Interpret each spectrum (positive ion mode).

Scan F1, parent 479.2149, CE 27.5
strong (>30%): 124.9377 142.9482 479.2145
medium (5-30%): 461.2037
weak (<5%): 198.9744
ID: Losses from the precursor: H2O to 461.2037. Ranked ion formulas (unconfirmed): C22H41O5P2S+ 0.27. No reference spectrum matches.

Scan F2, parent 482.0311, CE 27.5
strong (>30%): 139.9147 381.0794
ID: Likely inorganic or metal-containing ion. (p = 0.80).

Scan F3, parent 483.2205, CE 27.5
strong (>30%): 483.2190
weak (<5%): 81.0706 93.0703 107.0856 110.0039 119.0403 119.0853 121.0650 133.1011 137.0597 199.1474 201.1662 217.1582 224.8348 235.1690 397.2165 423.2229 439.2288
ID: By mass alone: 133.1011 C10H13+, 121.0650 C8H9O+, 119.0853 C9H11+, 107.0856 C8H11+, 93.0703 C7H9+. No confident formula. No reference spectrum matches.

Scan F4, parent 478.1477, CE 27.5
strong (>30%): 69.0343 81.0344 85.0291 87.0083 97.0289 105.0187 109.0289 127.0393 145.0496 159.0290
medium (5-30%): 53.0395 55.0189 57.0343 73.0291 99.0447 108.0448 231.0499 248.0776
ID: By mass alone: 159.0290 C6H7O5+, 145.0496 C6H9O4+, 127.0393 C6H7O3+, 109.0289 C6H5O2+, 108.0448 C6H6NO+, 105.0187 C3H5O4+, 97.0289 C5H5O2+. No confident formula. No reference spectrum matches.

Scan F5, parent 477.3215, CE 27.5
strong (>30%): 477.3216 [precursor]
medium (5-30%): 55.0551 [C4H7+] 69.0707 [C5H9+] 81.0705 [C6H9+] 95.0861 [C7H11+] 181.0495 [C9H9O4+] 195.0652 [C10H11O4+] 209.0808 [C11H13O4+] 223.0960 [C12H15O4+] 237.1123 [C13H17O4+] 459.3178
weak (<5%): 67.0550 [C5H7+] 83.0862 [C6H11+] 93.0705 [C7H9+] 99.0080 [C4H3O3+] 107.0861 [C8H11+] 109.1016 [C8H13+] 251.1275 [C14H19O4+]
ID: Ion formula probably C28H45O6+. (p = 0.63).

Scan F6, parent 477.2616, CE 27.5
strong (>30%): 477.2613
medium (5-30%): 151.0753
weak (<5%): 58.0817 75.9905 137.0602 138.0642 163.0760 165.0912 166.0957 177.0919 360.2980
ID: By mass alone: 165.0912 C10H13O2+, 137.0602 C8H9O2+. No confident formula. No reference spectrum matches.

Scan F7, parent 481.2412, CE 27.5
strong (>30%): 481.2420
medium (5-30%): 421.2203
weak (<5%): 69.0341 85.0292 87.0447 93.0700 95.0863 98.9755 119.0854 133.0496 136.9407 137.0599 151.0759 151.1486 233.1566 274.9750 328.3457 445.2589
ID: Losses from the precursor: C2H4O2 to 421.2203. By mass alone: 151.1486 C11H19+, 151.0759 C9H11O2+, 137.0599 C8H9O2+, 133.0496 C5H9O4+, 119.0854 C9H11+, 93.0700 C7H9+. Ranked ion formulas (unconfirmed): C20H42KO10+ 0.15; C23H38NaO9+ 0.11. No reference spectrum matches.

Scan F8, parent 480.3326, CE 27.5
strong (>30%): 167.0704 [C9H11O3+] 361.2732 [C23H37O3+]
medium (5-30%): 67.0546 [C5H7+] 69.0707 [C5H9+] 81.0704 [C6H9+] 95.0858 [C7H11+] 139.0755 [C8H11O2+] 152.0473 [C8H8O3+•] 183.0648 [C9H11O4+] 189.0916 [C12H13O2+] 207.1010 [C12H15O3+] 208.7806 225.0758 [C11H13O5+] 231.2775 250.0680 270.8083 329.2479 [C22H33O2+] 333.2793 [C22H37O2+]
ID: Ion formula probably C27H46NO6+. (p = 0.54).

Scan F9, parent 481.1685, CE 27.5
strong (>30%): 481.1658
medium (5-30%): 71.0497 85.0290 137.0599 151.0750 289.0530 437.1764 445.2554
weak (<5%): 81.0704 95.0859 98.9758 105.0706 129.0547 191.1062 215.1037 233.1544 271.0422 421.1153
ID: By mass alone: 137.0599 C8H9O2+, 129.0547 C6H9O3+, 95.0859 C7H11+, 85.0290 C4H5O2+, 81.0704 C6H9+. No confident formula. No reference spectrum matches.

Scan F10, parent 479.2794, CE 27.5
strong (>30%): 124.9378 479.2780 [precursor]
medium (5-30%): 67.0550 [C5H7+] 79.0550 [C6H7+] 81.0705 [C6H9+] 93.0703 [C7H9+] 95.0861 [C7H11+] 121.1015 [C9H13+] 142.9480 241.0865 [C15H13O3+] 243.0653 [C14H11O4+] 257.0811 [C15H13O4+] 258.0884 [C15H14O4+•] 271.0957 [C16H15O4+] 273.0753 [C15H13O5+] 287.0919 [C16H15O5+] 448.2621 [C29H36O4+•] 461.2682 [C30H37O4+ (loss of H2O)]
ID: Ion formula probably C30H39O5+. (p = 0.60).

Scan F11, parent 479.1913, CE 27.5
strong (>30%): 171.1168 [C13H15+] 231.1379 [C15H19O2+]
medium (5-30%): 69.0341 [C4H5O+] 81.0339 [C5H5O+] 85.0290 [C4H5O2+] 109.0287 [C6H5O2+] 127.0390 [C6H7O3+] 143.0850 [C11H11+] 145.1012 [C11H13+] 151.0754 [C9H11O2+] 156.0933 [C12H12+•] 173.0965 [C12H13O+] 195.1167 [C15H15+] 213.1273 [C15H17O+] 435.1617
weak (<5%): 87.0083 [C3H3O3+] 97.0289 [C5H5O2+] 129.0700 [C10H9+]
ID: Ion C24H31O10+, likely [M+H]+ of C24H30O10; structure open. (p = 0.84).

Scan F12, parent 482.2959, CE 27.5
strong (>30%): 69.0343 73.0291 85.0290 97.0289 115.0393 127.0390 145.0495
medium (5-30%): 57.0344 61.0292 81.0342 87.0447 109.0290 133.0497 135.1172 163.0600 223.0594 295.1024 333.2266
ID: By mass alone: 163.0600 C6H11O5+, 145.0495 C6H9O4+, 135.1172 C10H15+, 133.0497 C5H9O4+, 127.0390 C6H7O3+, 115.0393 C5H7O3+, 109.0290 C6H5O2+, 97.0289 C5H5O2+. Possible markers: 163.0600 (hexose oxonium). No confident formula. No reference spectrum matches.

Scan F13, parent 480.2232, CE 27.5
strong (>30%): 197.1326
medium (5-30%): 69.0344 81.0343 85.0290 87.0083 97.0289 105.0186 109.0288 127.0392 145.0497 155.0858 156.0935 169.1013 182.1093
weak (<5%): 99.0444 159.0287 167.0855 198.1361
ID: Ranked ion formulas (unconfirmed): C24H34NO9+ 0.71. Assuming C24H34NO9+: fragment formulas: 197.1326 C15H17+, 169.1013 C13H13+, 159.0287 C6H7O5+, 155.0858 C12H11+, 145.0497 C6H9O4+, 127.0392 C6H7O3+, 109.0288 C6H5O2+, 105.0186 C3H5O4+, 97.0289 C5H5O2+, 87.0083 C3H3O3+, 85.0290 C4H5O2+, 81.0343 C5H5O+, 69.0344 C4H5O+. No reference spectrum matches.

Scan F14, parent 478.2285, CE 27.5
strong (>30%): 149.0961 [C10H13O+]
medium (5-30%): 57.0344 [C3H5O+] 69.0343 [C4H5O+] 73.0292 [C3H5O2+] 85.0290 [C4H5O2+] 93.0704 [C7H9+] 97.0289 [C5H5O2+] 107.0495 [C7H7O+] 115.0393 [C5H7O3+] 121.0651 [C8H9O+] 121.1014 [C9H13+] 127.0391 [C6H7O3+] 163.1118 [C11H15O+] 245.1172 [C15H17O3+] 263.1276
weak (<5%): 133.0497 [C5H9O4+] 145.0495 [C6H9O4+] 145.0647 [C10H9O+]
ID: [M+NH4]+ of C21H32O11; a weak lead is CC(CCc1ccc(O)cc1)OC1OC(COC2OCC(O)(CO)C2O)C(O)C(O)C1O or something close to it. (p = 0.52).

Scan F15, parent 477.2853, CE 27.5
strong (>30%): 69.0707 [C5H9+] 71.0500 [C4H7O+] 85.0291 [C4H5O2+] 129.0548 [C6H9O3+] 385.2371 [C24H33O4+ (loss of C3H8O3)] 459.2742 [C27H39O6+ (loss of H2O)] 477.2854 [precursor]
medium (5-30%): 55.0551 [C4H7+] 67.0551 [C5H7+] 79.0550 [C6H7+] 81.0705 [C6H9+] 83.0499 [C5H7O+] 93.0704 [C7H9+] 97.1017 [C7H13+] 121.1015 [C9H13+] 147.0656 [C6H11O4+] 151.1118 [C10H15O+] 367.2267 [C24H31O3+]
ID: Ion formula probably C27H41O7+. (p = 0.84).

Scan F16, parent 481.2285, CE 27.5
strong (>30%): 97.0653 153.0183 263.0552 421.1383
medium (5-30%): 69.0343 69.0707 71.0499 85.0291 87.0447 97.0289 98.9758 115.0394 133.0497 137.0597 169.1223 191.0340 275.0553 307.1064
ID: By mass alone: 169.1223 C10H17O2+, 133.0497 C5H9O4+, 115.0394 C5H7O3+, 97.0653 C6H9O+, 97.0289 C5H5O2+. No confident formula. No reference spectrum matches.

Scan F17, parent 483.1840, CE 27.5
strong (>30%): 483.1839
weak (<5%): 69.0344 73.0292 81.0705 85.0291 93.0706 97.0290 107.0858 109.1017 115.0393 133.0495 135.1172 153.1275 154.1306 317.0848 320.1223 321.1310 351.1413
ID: Losses from the precursor: C5H8O4 to 351.1413, C6H10O5 to 321.1310. By mass alone: 153.1275 C10H17O+, 135.1172 C10H15+, 133.0495 C5H9O4+, 115.0393 C5H7O3+, 109.1017 C8H13+, 107.0858 C8H11+. No confident formula. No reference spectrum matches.

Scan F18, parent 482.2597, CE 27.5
strong (>30%): 73.0292 [C3H5O2+] 85.0291 [C4H5O2+] 93.0704 [C7H9+] 109.1015 [C8H13+] 135.1169 [C10H15+] 153.0183 [C7H5O4+] 153.1273 [C10H17O+] 154.0217
medium (5-30%): 57.0343 [C3H5O+] 69.0343 [C4H5O+] 79.0185 [C5H3O+] 95.0861 [C7H11+] 97.0290 [C5H5O2+] 107.0858 [C8H11+] 115.0392 [C5H7O3+] 127.0391 [C6H7O3+] 276.0583 297.1696
ID: Ion formula probably C21H40NO11+. The call may need more than this one scan. (p = 0.60).

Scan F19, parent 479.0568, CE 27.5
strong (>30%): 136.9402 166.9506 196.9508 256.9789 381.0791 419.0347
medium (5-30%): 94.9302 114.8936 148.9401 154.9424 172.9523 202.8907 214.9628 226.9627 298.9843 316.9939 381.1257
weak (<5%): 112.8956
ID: Likely inorganic or metal-containing ion. (p = 0.80).

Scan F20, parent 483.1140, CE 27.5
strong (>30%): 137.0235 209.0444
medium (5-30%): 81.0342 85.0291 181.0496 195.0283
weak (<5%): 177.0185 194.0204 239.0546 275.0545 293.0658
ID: No confident formula. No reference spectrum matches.

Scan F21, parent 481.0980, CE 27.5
strong (>30%): 153.0183 [C7H5O4+] 319.0448 [C15H11O8+]
medium (5-30%): 61.0293 [C2H5O2+] 85.0291 [C4H5O2+] 97.0290 [C5H5O2+] 137.0598 [C8H9O2+] 191.0340 [C10H7O4+] 195.0289 [C9H7O5+] 197.0446 [C9H9O5+] 205.0496 [C11H9O4+] 233.0443 [C12H9O5+] 245.0448 [C13H9O5+] 247.0601 [C13H11O5+] 251.0548 [C12H11O6+] 263.0551 [C13H11O6+] 275.0552 [C14H11O6+]
weak (<5%): 179.0339 [C9H7O4+] 315.1229 [C18H19O5+]
ID: [M+H]+ of C21H20O13; a weak lead is myricetin 4'-O-glucopyranoside, O=c1c(O)c(-c2cc(O)c(OC3OC(CO)C(O)C(O)C3O)c(O)c2)oc2cc(O)cc(O)c12 or something close to it. Likely class: Flavonoids. (p = 0.50).

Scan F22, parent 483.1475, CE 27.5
strong (>30%): 483.1456 [precursor]
medium (5-30%): 331.1001 [C12H20NaO9+]
weak (<5%): 56.9655 71.0499 [C4H7O+] 73.0291 [C3H5O2+] 81.0705 [C6H9+] 85.0290 [C4H5O2+] 97.0288 [C5H5O2+] 153.0180 [C7H5O4+] 175.0365 [C8H8NaO3+] 185.0423 [C6H10NaO5+] 243.0853 320.1217 321.1298 337.0901 [C14H18NaO8+] 387.1316
ID: [M+Na]+ of C20H28O12; a weak lead is Methyl salicylate O-[rhamnosyl-(1->6)-glucoside], COC(=O)c1ccccc1OC1OC(COC2OC(C)C(O)C(O)C2O)C(O)C(O)C1O or something close to it. (p = 0.51).
Chance of each structure for C20H28O12 [M+Na]+: Methyl salicylate O-[rhamnosyl-(1->6)-glucoside], COC(=O)c1ccccc1OC1OC(COC2OC(C)C(O)C(O)C2O)C(O)C(O)C1O 0.43 | other 0.57

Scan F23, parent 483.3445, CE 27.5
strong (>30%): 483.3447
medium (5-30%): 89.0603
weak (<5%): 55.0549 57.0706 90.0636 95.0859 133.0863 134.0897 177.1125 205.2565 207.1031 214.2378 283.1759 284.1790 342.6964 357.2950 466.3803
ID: Ranked ion formulas (unconfirmed): C24H52O7P+ 0.56. Top candidate: [M+H]+ of C24H51O7P. Assuming C24H52O7P+: fragment formulas: 95.0859 C7H11+, 57.0706 C4H9+, 55.0549 C4H7+. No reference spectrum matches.

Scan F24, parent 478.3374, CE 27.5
strong (>30%): 60.0452 [C2H6NO+] 316.2846 [C18H38NO3+] 478.3371 [precursor]
medium (5-30%): 67.0550 [C5H7+] 69.0343 [C4H5O+] 72.0451 [C3H6NO+] 74.0608 [C3H8NO+] 81.0705 [C6H9+] 85.0291 [C4H5O2+] 95.0860 [C7H11+] 97.0289 [C5H5O2+] 102.0554 [C4H8NO2+] 224.1132 [C8H18NO6+] 280.2628 [C18H34NO+] 298.2740 [C18H36NO2+] 358.2951 [C20H40NO4+] 460.3269 [C24H46NO7+ (loss of H2O)]
weak (<5%): 84.0450 [C4H6NO+]
ID: Ion C24H48NO8+, likely [M+H]+ of C24H47NO8; structure open. (p = 0.84).

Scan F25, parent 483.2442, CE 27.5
strong (>30%): 97.0653 [C6H9O+] 135.1169 [C10H15+] 141.1274 [C9H17O+] 153.1275 [C10H17O+] 171.1380 [C10H19O2+] 189.1486 [C10H21O3+]
medium (5-30%): 69.0343 [C4H5O+] 71.0499 [C4H7O+] 81.0706 [C6H9+] 85.0291 [C4H5O2+] 87.0447 [C4H7O2+] 93.0705 [C7H9+] 97.0289 [C5H5O2+] 107.0859 [C8H11+] 109.1015 [C8H13+] 115.0393 [C5H7O3+] 123.1172 [C9H15+] 331.0981
ID: Ion C21H39O12+, likely [M+H]+ of C21H38O12; structure open. (p = 0.82).

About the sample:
Study organism: Ardisia japonica
Instrument: Q Exactive
Data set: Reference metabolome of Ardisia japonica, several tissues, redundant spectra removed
